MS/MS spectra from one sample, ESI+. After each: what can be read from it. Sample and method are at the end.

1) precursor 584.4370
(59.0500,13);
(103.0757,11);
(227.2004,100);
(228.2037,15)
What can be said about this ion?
Low-mass fragments fit 103.0757 C5H11O2+, 59.0500 C3H7O+. No confident formula. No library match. Eluted at 1760 s.

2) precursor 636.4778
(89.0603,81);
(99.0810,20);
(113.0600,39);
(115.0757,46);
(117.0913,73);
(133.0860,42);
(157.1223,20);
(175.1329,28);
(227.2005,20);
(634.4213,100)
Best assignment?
Low-mass fragments fit 117.0913 C6H13O2+, 115.0757 C6H11O2+, 113.0600 C6H9O2+, 99.0810 C6H11O+, 89.0603 C4H9O2+. Possible markers: 89.0603 (polyethylene glycol unit). No confident formula. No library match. Eluted at 1760 s.

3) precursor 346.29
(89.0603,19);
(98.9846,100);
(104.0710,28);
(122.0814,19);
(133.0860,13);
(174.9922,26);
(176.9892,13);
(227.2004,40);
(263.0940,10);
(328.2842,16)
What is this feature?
Low-mass fragments fit 122.0814 C4H12NO3+, 104.0710 C4H10NO2+, 89.0603 C4H9O2+. Possible markers: 89.0603 (polyethylene glycol unit). No confident formula. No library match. Eluted at 1760 s.

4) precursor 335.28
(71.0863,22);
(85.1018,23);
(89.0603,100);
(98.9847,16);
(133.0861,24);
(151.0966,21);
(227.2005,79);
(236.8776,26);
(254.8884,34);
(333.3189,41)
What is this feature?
Low-mass fragments fit 89.0603 C4H9O2+, 85.1018 C6H13+, 71.0863 C5H11+. Possible markers: 89.0603 (polyethylene glycol unit). No confident formula. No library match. Eluted at 1760 s.

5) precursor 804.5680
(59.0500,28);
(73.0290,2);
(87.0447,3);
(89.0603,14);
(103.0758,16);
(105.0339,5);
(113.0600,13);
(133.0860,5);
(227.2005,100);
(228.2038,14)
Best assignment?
Low-mass fragments fit 113.0600 C6H9O2+, 103.0758 C5H11O2+, 89.0603 C4H9O2+, 59.0500 C3H7O+. No confident formula. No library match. Eluted at 1761 s.

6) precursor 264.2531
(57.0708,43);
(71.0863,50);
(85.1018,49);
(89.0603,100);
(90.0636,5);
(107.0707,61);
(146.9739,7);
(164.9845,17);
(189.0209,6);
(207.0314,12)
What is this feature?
Low-mass fragments fit 107.0707 C4H11O3+, 57.0708 C4H9+. No confident formula. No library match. Eluted at 1761 s.

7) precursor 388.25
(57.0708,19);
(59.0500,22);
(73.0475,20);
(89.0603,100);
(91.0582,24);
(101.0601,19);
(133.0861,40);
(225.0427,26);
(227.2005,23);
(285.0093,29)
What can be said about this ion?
Low-mass fragments fit 101.0601 C5H9O2+, 89.0603 C4H9O2+, 59.0500 C3H7O+, 57.0708 C4H9+. Possible markers: 89.0603 (polyethylene glycol unit). No confident formula. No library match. Eluted at 1761 s.

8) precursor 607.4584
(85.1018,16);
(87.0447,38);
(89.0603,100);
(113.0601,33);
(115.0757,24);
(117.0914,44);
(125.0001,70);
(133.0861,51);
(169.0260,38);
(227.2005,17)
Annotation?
Low-mass fragments fit 117.0914 C6H13O2+, 115.0757 C6H11O2+, 113.0601 C6H9O2+, 89.0603 C4H9O2+, 87.0447 C4H7O2+, 85.1018 C6H13+. Possible markers: 89.0603 (polyethylene glycol unit). No confident formula. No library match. Eluted at 1762 s.

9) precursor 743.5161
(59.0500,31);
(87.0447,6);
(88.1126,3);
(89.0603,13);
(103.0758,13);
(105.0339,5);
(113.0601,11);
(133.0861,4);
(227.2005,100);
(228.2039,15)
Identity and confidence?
Low-mass fragments fit 113.0601 C6H9O2+, 103.0758 C5H11O2+, 89.0603 C4H9O2+, 87.0447 C4H7O2+, 59.0500 C3H7O+. No confident formula. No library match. Eluted at 1763 s.

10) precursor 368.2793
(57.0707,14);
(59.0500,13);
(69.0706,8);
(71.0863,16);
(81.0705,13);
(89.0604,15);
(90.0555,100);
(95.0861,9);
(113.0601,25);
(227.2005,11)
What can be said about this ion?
Low-mass fragments fit 113.0601 C6H9O2+, 95.0861 C7H11+, 90.0555 C3H8NO2+, 89.0604 C4H9O2+, 81.0705 C6H9+, 71.0863 C5H11+, 69.0706 C5H9+, 59.0500 C3H7O+, 57.0707 C4H9+. Possible markers: 89.0604 (polyethylene glycol unit). No confident formula. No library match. Eluted at 1763 s.

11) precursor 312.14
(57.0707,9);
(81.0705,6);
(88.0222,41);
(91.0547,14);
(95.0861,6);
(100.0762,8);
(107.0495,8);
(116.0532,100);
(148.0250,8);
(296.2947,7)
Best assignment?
Low-mass fragments fit 107.0495 C7H7O+, 100.0762 C5H10NO+, 95.0861 C7H11+, 91.0547 C7H7+, 81.0705 C6H9+, 57.0707 C4H9+. No confident formula. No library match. Eluted at 1763 s.

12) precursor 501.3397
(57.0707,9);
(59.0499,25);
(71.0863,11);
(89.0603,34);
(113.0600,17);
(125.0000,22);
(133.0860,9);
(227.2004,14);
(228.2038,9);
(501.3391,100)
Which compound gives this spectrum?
Low-mass fragments fit 113.0600 C6H9O2+, 89.0603 C4H9O2+, 71.0863 C5H11+, 59.0499 C3H7O+, 57.0707 C4H9+. Possible markers: 89.0603 (polyethylene glycol unit). No confident formula. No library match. Eluted at 1765 s.

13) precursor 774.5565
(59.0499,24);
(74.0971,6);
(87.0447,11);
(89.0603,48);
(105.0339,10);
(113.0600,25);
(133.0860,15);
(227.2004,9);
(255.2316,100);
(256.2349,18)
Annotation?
Low-mass fragments fit 113.0600 C6H9O2+, 89.0603 C4H9O2+, 87.0447 C4H7O2+, 74.0971 C4H12N+, 59.0499 C3H7O+. Possible markers: 89.0603 (polyethylene glycol unit). No confident formula. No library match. Eluted at 1766 s.

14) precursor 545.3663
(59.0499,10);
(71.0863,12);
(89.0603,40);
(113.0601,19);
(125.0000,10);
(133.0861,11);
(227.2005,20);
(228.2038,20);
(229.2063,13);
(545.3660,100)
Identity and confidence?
Low-mass fragments fit 113.0601 C6H9O2+, 89.0603 C4H9O2+, 71.0863 C5H11+, 59.0499 C3H7O+. Possible markers: 89.0603 (polyethylene glycol unit). No confident formula. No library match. Eluted at 1767 s.

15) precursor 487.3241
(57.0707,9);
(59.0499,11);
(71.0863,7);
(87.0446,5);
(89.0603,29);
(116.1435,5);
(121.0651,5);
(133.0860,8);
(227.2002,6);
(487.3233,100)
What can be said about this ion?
Low-mass fragments fit 121.0651 C8H9O+, 116.1435 C7H18N+, 89.0603 C4H9O2+, 87.0446 C4H7O2+, 71.0863 C5H11+, 59.0499 C3H7O+, 57.0707 C4H9+. Possible markers: 89.0603 (polyethylene glycol unit). No confident formula. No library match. Eluted at 1768 s.

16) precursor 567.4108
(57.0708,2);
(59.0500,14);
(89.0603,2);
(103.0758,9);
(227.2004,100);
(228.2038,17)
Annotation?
Low-mass fragments fit 103.0758 C5H11O2+, 59.0500 C3H7O+. No confident formula. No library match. Eluted at 1768 s.

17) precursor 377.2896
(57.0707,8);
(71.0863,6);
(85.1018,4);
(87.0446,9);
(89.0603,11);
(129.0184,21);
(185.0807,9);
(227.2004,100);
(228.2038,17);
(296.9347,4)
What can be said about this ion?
Low-mass fragments fit 89.0603 C4H9O2+, 87.0446 C4H7O2+, 71.0863 C5H11+, 57.0707 C4H9+. No confident formula. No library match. Eluted at 1768 s.

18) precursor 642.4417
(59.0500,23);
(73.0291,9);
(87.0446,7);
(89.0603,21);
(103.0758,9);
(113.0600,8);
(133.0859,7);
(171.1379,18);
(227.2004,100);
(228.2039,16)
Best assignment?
Low-mass fragments fit 113.0600 C6H9O2+, 103.0758 C5H11O2+, 89.0603 C4H9O2+, 87.0446 C4H7O2+, 73.0291 C3H5O2+, 59.0500 C3H7O+. Possible markers: 89.0603 (polyethylene glycol unit). No confident formula. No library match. Eluted at 1769 s.

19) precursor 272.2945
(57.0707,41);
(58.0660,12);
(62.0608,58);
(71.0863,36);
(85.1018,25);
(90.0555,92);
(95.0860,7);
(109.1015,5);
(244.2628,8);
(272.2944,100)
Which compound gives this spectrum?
Low-mass fragments fit 85.1018 C6H13+, 71.0863 C5H11+, 62.0608 C2H8NO+, 58.0660 C3H8N+, 57.0707 C4H9+. No confident formula. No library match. Eluted at 1769 s.

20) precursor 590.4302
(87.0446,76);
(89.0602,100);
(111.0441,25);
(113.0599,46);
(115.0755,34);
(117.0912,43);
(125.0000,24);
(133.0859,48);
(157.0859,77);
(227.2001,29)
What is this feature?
Low-mass fragments fit 117.0912 C6H13O2+, 113.0599 C6H9O2+, 89.0602 C4H9O2+, 87.0446 C4H7O2+. Possible markers: 89.0602 (polyethylene glycol unit). No confident formula. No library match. Eluted at 1769 s.

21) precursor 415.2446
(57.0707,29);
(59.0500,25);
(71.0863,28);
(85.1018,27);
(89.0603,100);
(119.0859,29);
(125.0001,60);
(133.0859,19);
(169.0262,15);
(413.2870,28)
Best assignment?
Low-mass fragments fit 119.0859 C9H11+, 89.0603 C4H9O2+, 85.1018 C6H13+, 71.0863 C5H11+, 59.0500 C3H7O+, 57.0707 C4H9+. Possible markers: 89.0603 (polyethylene glycol unit). No confident formula. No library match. Eluted at 1771 s.

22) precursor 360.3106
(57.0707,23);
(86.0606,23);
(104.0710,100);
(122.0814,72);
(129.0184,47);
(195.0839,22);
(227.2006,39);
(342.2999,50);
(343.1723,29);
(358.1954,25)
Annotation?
Low-mass fragments fit 122.0814 C4H12NO3+, 104.0710 C4H10NO2+, 86.0606 C4H8NO+, 57.0707 C4H9+. No confident formula. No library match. Eluted at 1772 s.

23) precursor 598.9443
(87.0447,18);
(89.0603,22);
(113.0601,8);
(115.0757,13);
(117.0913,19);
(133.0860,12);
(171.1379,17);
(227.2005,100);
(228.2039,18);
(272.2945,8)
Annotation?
Low-mass fragments fit 117.0913 C6H13O2+, 115.0757 C6H11O2+, 113.0601 C6H9O2+, 89.0603 C4H9O2+, 87.0447 C4H7O2+. Possible markers: 89.0603 (polyethylene glycol unit). No confident formula. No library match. Eluted at 1772 s.

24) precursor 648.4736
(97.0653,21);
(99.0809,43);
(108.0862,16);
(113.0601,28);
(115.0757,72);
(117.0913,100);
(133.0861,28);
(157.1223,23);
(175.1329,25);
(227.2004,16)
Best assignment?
Low-mass fragments fit 117.0913 C6H13O2+, 115.0757 C6H11O2+, 113.0601 C6H9O2+, 99.0809 C6H11O+, 97.0653 C6H9O+. No confident formula. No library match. Eluted at 1772 s.

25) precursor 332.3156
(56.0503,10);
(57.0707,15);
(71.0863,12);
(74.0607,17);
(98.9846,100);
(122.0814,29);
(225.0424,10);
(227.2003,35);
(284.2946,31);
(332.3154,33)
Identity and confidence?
Low-mass fragments fit 122.0814 C4H12NO3+, 74.0607 C3H8NO+, 71.0863 C5H11+, 57.0707 C4H9+, 56.0503 C3H6N+. No confident formula. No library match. Eluted at 1773 s.

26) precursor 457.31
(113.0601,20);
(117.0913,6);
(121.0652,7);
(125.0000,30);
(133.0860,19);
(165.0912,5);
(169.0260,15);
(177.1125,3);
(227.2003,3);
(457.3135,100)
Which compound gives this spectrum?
Low-mass fragments fit 121.0652 C8H9O+, 117.0913 C6H13O2+, 113.0601 C6H9O2+. No confident formula. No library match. Eluted at 1774 s.

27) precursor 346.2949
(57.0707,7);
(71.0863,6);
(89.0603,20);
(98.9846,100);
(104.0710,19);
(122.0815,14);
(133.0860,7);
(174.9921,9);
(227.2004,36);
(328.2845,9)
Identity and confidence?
Low-mass fragments fit 122.0815 C4H12NO3+, 104.0710 C4H10NO2+, 89.0603 C4H9O2+, 71.0863 C5H11+, 57.0707 C4H9+. Possible markers: 89.0603 (polyethylene glycol unit). No confident formula. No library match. Eluted at 1774 s.

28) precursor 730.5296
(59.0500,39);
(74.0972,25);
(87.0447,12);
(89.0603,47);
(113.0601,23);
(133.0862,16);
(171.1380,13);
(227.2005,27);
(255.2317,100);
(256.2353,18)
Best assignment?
Low-mass fragments fit 113.0601 C6H9O2+, 89.0603 C4H9O2+, 87.0447 C4H7O2+, 74.0972 C4H12N+, 59.0500 C3H7O+. Possible markers: 89.0603 (polyethylene glycol unit). No confident formula. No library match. Eluted at 1774 s.

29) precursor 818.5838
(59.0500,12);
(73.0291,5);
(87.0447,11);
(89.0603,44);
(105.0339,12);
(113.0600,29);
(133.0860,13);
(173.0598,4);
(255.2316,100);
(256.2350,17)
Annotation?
Low-mass fragments fit 113.0600 C6H9O2+, 89.0603 C4H9O2+, 87.0447 C4H7O2+, 59.0500 C3H7O+. Possible markers: 89.0603 (polyethylene glycol unit). No confident formula. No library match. Eluted at 1774 s.

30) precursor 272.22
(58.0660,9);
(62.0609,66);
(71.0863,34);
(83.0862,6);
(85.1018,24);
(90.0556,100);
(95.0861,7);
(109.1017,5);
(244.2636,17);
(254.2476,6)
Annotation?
Low-mass fragments fit 71.0863 C5H11+, 62.0609 C2H8NO+, 58.0660 C3H8N+. No confident formula. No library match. Eluted at 1776 s.

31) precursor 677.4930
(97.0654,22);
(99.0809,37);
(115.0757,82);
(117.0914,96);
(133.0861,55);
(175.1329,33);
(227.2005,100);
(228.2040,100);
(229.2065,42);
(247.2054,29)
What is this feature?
Low-mass fragments fit 117.0914 C6H13O2+, 115.0757 C6H11O2+, 99.0809 C6H11O+, 97.0654 C6H9O+. No confident formula. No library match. Eluted at 1778 s.

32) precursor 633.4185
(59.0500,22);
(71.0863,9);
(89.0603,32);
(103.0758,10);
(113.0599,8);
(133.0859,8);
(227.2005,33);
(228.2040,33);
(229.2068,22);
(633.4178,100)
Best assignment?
Low-mass fragments fit 113.0599 C6H9O2+, 103.0758 C5H11O2+, 89.0603 C4H9O2+, 71.0863 C5H11+, 59.0500 C3H7O+. Possible markers: 89.0603 (polyethylene glycol unit). No confident formula. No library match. Eluted at 1778 s.

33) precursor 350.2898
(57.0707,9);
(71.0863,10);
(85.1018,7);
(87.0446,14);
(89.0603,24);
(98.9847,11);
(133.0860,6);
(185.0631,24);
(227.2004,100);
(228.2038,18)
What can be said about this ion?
Low-mass fragments fit 89.0603 C4H9O2+, 87.0446 C4H7O2+, 85.1018 C6H13+, 71.0863 C5H11+, 57.0707 C4H9+. Possible markers: 89.0603 (polyethylene glycol unit). No confident formula. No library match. Eluted at 1778 s.

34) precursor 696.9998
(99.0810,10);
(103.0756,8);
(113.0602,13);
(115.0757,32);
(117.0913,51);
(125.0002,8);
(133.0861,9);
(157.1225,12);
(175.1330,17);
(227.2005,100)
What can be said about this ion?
Low-mass fragments fit 117.0913 C6H13O2+, 115.0757 C6H11O2+, 113.0602 C6H9O2+, 103.0756 C5H11O2+, 99.0810 C6H11O+. No confident formula. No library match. Eluted at 1779 s.

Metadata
Sample origin: Theonella swinhoei
Mass spectrometer: Q Exactive
Preparation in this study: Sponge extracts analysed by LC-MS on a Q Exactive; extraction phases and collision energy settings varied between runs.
Study: Theonella swinhoei (white chemotype)
Accession: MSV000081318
